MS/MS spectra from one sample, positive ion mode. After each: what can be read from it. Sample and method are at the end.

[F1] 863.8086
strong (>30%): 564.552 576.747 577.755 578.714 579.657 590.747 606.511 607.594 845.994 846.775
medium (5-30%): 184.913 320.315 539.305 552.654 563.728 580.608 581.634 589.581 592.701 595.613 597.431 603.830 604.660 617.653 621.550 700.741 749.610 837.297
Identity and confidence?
Best ion formula, uncertain: C55H107O6+. This scan alone may not settle the call. Retention time: 72.0 min.

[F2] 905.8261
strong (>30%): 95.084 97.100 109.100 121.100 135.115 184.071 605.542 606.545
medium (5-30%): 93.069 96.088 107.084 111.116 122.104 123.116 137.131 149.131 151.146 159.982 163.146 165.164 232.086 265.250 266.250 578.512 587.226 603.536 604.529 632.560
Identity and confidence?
Small ions: 165.164 C12H21+, 123.116 C9H15+. No formula scored well. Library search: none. Retention time: 72.7 min.

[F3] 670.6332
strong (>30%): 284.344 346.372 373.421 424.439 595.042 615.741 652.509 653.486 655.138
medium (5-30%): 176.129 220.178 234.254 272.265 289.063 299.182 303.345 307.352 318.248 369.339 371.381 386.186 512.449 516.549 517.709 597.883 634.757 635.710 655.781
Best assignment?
Best ion formula, uncertain: C41H84NO5+. Retention time: 73.2 min.

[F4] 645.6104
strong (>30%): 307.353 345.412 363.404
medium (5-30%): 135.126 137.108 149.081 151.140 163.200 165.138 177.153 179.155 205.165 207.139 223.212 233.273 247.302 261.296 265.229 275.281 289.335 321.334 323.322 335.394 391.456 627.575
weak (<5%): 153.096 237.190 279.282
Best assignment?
Small ions: 165.138 C10H17N2+, 137.108 C8H13N2+. No formula scored well. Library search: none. Retention time: 73.3 min.

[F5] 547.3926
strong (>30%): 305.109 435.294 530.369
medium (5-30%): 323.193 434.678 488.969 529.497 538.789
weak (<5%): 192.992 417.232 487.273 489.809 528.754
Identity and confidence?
Tentative formulas, best first: C32H55N2O3S+ 0.23. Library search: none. Retention time: 80.8 min.

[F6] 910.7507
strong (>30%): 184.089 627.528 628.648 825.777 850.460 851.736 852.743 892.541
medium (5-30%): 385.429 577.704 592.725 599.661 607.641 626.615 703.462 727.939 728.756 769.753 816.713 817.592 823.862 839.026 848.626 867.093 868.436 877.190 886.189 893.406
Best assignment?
Best ion formula, uncertain: C57H100NO7+. Retention time: 81.7 min.

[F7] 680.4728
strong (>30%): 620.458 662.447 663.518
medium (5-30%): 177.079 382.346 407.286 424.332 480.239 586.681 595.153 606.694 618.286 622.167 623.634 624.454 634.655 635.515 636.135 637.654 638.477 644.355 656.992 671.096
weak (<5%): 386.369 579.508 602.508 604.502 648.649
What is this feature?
Best ion formula, uncertain: C38H66NO9+. Much of the strong signal is not assigned to this ion. Retention time: 85.9 min.

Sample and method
Sample origin: Homo sapiens
Instrument: LTQ Orbitrap Velos
Sample: treatment: mock infection; material: cultured lung cells, lipid extract; strain: Calu-3; extract: MPLEx chloroform/methanol, organic phase (lipids); method: lipidomics LC-MS/MS, positive mode, C18 column, LTQ Orbitrap Velos; time: 48 h
Study: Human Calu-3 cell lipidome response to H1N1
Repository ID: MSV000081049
